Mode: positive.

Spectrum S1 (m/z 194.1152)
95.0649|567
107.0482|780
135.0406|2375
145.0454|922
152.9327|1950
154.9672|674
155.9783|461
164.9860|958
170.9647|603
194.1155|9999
Ion formula probably C9H17NNaO2+. Observed at 436 s.

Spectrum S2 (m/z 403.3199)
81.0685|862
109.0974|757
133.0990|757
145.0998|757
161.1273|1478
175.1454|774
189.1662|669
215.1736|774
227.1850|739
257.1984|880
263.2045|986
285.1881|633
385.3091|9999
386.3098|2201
Likely formula C26H42O3 ([M+H]+, ion C26H43O3+). Confidence 0.71. Observed at 461 s.
Annotated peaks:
m/z 385.3091 C26H41O2+
Candidates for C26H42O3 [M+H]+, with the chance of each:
CC(CCC(C)C1CCC2C3CC=C4CC(O)CCC4(C)C3CCC12C)C(=O)O: 0.21
other: 0.79

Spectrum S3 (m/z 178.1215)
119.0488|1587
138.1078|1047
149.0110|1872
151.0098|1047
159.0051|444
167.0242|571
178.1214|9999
Ion formula probably C11H16NO+. A better scan would help confirm this. Observed at 468 s.

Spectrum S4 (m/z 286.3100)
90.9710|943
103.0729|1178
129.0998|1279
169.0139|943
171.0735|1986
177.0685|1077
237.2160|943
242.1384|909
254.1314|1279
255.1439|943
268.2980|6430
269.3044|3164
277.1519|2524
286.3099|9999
A weak lead: SPB 18:0;O, C18H39NO, [M+H]+. Observed at 458 s.

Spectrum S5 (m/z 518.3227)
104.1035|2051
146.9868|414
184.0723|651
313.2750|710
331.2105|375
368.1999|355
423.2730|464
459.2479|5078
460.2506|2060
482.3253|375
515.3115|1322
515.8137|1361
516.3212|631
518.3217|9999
The ion is C24H50NNaO7P+. A better scan would help confirm this. Observed at 456 s.

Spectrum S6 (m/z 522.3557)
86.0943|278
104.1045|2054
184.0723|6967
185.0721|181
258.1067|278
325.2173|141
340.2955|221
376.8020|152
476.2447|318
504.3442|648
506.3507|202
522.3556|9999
The ion is C26H53NO7P+. A better scan would help confirm this. Confidence 0.96. Observed at 468 s.
Annotated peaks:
m/z 522.3556 C26H53NO7P+ (precursor)
m/z 504.3442 C26H51NO6P+
m/z 184.0723 C5H15NO4P+

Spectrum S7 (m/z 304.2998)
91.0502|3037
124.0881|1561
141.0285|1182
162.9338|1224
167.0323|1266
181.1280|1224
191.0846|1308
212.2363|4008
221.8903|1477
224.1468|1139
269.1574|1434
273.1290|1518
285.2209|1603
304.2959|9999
No formula scored well. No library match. Observed at 442 s.

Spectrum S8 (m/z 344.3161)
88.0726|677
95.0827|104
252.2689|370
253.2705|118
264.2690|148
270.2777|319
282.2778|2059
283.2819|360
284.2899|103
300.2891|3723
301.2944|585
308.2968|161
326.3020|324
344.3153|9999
Likely formula C20H41NO3 ([M+H]+, ion C20H42NO3+). Confidence 0.73. Observed at 441 s.
Annotated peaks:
m/z 344.3153 C20H42NO3+ (precursor)
m/z 308.2968 C20H38NO+
m/z 300.2891 C18H38NO2+
m/z 282.2778 C18H36NO+
m/z 270.2777 C17H36NO+
m/z 252.2689 C17H34N+
Candidates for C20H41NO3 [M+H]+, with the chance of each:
4-(hydroxymethyl)-2-methyl-6-tetradecyl-1,3-oxazinan-5-ol, CCCCCCCCCCCCCCC1OC(C)NC(CO)C1O: 0.10
other: 0.90

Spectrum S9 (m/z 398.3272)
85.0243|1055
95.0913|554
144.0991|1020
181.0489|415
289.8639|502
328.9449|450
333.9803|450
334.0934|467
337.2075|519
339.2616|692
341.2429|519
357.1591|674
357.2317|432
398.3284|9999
The ion is C23H44NO4+. A better scan would help confirm this. Observed at 442 s.

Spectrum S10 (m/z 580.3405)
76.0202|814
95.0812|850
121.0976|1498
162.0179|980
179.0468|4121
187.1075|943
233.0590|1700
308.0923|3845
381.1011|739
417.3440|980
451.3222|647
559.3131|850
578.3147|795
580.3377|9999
Likely formula C30H49N3O6S ([M+H]+, ion C30H50N3O6S+). Likely class: Carboxylic acids and derivatives. Confidence 0.75. Observed at 444 s.
Annotated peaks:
m/z 580.3377 C30H50N3O6S+ (precursor)
m/z 187.1075 C8H15N2O3+
m/z 121.0976 C4H13N2O2+
Candidates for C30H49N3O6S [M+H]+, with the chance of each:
CC(C)=CCCC(C)=CCCC(C)=CCCC(C)=CCSCC(NC(=O)CCC(N)C(=O)O)C(=O)NCC(=O)O: 0.38
CC(C)=CCCC(C)=CCCC(C)=CCCC(C)=CCNC(CCC(=O)NC(CS)C(=O)NCC(=O)O)C(=O)O: 0.07
other: 0.55

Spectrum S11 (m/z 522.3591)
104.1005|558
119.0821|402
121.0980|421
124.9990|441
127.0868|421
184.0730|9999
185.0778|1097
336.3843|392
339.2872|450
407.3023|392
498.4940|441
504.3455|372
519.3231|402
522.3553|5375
The ion is C26H53NO7P+. A better scan would help confirm this. Confidence 0.93. Observed at 459 s.
Annotated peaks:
m/z 522.3553 C26H53NO7P+ (precursor)
m/z 339.2872 C21H39O3+
m/z 184.0730 C5H15NO4P+
m/z 124.9990 C2H6O4P+

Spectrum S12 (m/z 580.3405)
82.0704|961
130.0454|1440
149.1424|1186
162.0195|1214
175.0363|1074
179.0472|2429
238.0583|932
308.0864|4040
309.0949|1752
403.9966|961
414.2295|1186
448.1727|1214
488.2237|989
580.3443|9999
Ion formula probably C30H50N3O6S+. A better scan would help confirm this. Confidence 0.73. Observed at 447 s.
Annotated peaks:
m/z 580.3443 C30H50N3O6S+ (precursor)
m/z 309.0949 C19H17O2S+
m/z 238.0583 C10H10N2O5+•
m/z 179.0472 C5H11N2O3S+
m/z 175.0363 C8H5N3O2+•
Candidates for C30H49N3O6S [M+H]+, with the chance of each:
CC(C)=CCCC(C)=CCCC(C)=CCCC(C)=CCSCC(NC(=O)CCC(N)C(=O)O)C(=O)NCC(=O)O: 0.27
CC(C)=CCCC(C)=CCCC(C)=CCCC(C)=CCNC(CCC(=O)NC(CS)C(=O)NCC(=O)O)C(=O)O: 0.04
other: 0.69

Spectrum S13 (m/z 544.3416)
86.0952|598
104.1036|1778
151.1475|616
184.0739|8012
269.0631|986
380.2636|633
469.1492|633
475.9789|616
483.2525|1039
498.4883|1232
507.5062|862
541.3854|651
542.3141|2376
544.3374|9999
A weak lead: LPC 20:4, C28H50NO7P, [M+H]+. Observed at 439 s.

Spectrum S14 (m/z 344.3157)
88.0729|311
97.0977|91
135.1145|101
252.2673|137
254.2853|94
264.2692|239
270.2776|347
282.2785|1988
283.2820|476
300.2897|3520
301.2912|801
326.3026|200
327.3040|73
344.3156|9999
Likely formula C20H41NO3 ([M+H]+, ion C20H42NO3+). Confidence 0.74. Observed at 443 s.
Annotated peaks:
m/z 344.3156 C20H42NO3+ (precursor)
m/z 300.2897 C18H38NO2+
m/z 282.2785 C18H36NO+
m/z 270.2776 C17H36NO+
m/z 264.2692 C18H34N+
Candidates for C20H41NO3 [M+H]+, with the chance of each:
4-(hydroxymethyl)-2-methyl-6-tetradecyl-1,3-oxazinan-5-ol, CCCCCCCCCCCCCCC1OC(C)NC(CO)C1O: 0.10
other: 0.90

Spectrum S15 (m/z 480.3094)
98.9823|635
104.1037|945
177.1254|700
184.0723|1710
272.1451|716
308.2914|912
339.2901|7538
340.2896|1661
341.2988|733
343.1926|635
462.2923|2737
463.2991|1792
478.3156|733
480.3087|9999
Ion formula probably C23H47NO7P+. Confidence 0.89. Observed at 467 s.
Annotated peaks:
m/z 480.3087 C23H47NO7P+ (precursor)
m/z 339.2901 C21H39O3+
m/z 184.0723 C5H15NO4P+

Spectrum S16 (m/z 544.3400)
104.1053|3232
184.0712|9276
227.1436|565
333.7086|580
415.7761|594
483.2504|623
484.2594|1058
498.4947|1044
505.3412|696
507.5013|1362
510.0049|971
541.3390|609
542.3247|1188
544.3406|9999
The ion is C28H51NO7P+. Observed at 439 s.

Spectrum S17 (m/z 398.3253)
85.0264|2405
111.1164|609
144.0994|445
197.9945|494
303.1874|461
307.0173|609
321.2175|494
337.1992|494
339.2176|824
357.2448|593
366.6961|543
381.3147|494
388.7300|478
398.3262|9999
The ion is C23H44NO4+. A better scan would help confirm this. Observed at 444 s.

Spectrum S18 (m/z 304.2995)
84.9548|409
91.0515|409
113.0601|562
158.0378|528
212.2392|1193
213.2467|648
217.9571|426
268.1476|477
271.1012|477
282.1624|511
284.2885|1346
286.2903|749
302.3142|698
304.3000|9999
Ion formula probably C21H38N+. Observed at 439 s.

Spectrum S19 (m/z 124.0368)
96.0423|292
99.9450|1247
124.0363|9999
Ion formula probably C4H7NNaO2+. A better scan would help confirm this. Observed at 448 s.

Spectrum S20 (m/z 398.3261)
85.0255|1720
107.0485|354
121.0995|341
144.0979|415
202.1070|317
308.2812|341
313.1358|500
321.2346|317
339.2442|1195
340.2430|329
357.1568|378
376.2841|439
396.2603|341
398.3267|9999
The ion is C23H44NO4+. A better scan would help confirm this. Observed at 445 s.

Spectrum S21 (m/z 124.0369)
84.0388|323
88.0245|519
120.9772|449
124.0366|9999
Ion formula probably C4H7NNaO2+. A better scan would help confirm this. Observed at 450 s.

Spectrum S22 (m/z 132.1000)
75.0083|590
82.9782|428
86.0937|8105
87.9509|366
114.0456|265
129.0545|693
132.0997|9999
Losses from the precursor: CH2O2 to 86.0937. No formula scored well. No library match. Observed at 443 s.

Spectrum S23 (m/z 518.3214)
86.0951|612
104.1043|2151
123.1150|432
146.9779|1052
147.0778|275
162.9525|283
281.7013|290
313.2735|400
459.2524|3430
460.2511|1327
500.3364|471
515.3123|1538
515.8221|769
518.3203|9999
The ion is C24H50NNaO7P+. A better scan would help confirm this. Observed at 455 s.

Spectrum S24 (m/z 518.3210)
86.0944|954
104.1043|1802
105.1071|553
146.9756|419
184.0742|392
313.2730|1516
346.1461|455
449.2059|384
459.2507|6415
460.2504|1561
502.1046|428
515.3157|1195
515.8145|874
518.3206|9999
Probably LPC 16:0, C24H50NO7P, as [M+Na]+. Confidence 0.73. Observed at 454 s.
Annotated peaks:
m/z 518.3206 C24H50NNaO7P+ (precursor)
m/z 459.2507 C21H41NaO7P+
m/z 313.2730 C19H37O3+

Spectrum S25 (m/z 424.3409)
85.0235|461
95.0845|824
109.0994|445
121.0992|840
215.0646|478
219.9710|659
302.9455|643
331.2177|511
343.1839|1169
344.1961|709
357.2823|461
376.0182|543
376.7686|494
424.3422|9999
The ion is C25H46NO4+. A better scan would help confirm this. Observed at 461 s.

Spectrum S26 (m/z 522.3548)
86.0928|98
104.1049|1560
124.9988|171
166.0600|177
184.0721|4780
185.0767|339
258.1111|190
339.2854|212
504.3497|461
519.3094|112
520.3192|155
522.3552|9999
The ion is C26H53NO7P+. A better scan would help confirm this. Confidence 0.98. Observed at 470 s.
Annotated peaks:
m/z 522.3552 C26H53NO7P+ (precursor)
m/z 184.0721 C5H15NO4P+

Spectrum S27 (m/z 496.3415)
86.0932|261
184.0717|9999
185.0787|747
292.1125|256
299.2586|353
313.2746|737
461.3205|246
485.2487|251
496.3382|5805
The ion is C24H51NO7P+. Likely class: Glycerophospholipids. A better scan would help confirm this. Confidence 0.98. Observed at 447 s.
Annotated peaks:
m/z 496.3382 C24H51NO7P+ (precursor)
m/z 313.2746 C19H37O3+
m/z 184.0717 C9H12O4+•

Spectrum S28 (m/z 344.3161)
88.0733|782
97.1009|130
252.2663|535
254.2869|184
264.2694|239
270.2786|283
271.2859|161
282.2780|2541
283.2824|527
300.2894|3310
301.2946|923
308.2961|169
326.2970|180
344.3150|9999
Likely formula C20H41NO3 ([M+H]+, ion C20H42NO3+). Confidence 0.72. Observed at 445 s.
Annotated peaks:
m/z 344.3150 C20H42NO3+ (precursor)
m/z 308.2961 C20H38NO+
m/z 300.2894 C18H38NO2+
m/z 282.2780 C18H36NO+
m/z 270.2786 C17H36NO+
m/z 264.2694 C18H34N+
Candidates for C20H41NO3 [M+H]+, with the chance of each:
4-(hydroxymethyl)-2-methyl-6-tetradecyl-1,3-oxazinan-5-ol, CCCCCCCCCCCCCCC1OC(C)NC(CO)C1O: 0.10
other: 0.90

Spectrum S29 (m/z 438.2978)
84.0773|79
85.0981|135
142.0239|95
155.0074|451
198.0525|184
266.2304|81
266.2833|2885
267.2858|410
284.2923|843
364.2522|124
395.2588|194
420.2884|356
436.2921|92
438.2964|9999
A weak lead: LPE O-16:1, C21H44NO6P, [M+H]+. A better scan would help confirm this. Confidence 0.59. Observed at 467 s.
Annotated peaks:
m/z 438.2964 C21H45NO6P+ (precursor)
m/z 420.2884 C21H43NO5P+
m/z 266.2833 C18H36N+
m/z 198.0525 C5H13NO5P+

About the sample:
Species: Mus musculus
Instrument: maXis
Method: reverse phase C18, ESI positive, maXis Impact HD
Antibiotics: none
Strain: C57Bl/6
Time: 11 months
Material: feces
Genotype: Iga knockout
Health: NASH, HCC, no IgA
Extract: ethanol-water (9:1)
Treatment: high-fat diet
Data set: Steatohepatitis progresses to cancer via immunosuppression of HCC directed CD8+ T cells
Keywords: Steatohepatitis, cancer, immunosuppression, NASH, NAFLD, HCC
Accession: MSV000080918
